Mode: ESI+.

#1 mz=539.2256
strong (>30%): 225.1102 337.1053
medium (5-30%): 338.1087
Best ion formula, uncertain: C28H36NaO9+. RT = 1.6 min

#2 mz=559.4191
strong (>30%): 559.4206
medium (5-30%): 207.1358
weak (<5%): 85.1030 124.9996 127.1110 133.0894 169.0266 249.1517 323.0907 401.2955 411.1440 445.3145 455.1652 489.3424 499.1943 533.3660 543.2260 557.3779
By mass alone: 85.1030 C6H13+. Formula: undetermined. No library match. RT = 8.5 min

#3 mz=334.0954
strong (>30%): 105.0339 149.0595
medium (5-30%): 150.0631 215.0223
Candidate ion formulas, none certain: C15H17N3O4P+ (100% of fragment height). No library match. RT = 12.5 min

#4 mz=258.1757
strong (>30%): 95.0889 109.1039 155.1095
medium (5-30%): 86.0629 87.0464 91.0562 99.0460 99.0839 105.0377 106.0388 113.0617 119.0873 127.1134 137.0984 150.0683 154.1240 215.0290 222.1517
Formula: undetermined. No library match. RT = 4.0 min

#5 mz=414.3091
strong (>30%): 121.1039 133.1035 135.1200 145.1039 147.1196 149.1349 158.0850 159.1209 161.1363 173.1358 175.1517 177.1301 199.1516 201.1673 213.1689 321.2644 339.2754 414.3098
Neutral losses: C2H5NO2 to 339.2754. Formula: undetermined. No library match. RT = 4.3 min

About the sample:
Source: Homo sapiens
Instrument: maXis
Preparation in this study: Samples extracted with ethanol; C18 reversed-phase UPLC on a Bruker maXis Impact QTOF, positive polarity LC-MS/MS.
Material: feces
Method: C18 RP-UPLC maXis Impact positive mode
Clinical group: healthy late preterm infant
Tags: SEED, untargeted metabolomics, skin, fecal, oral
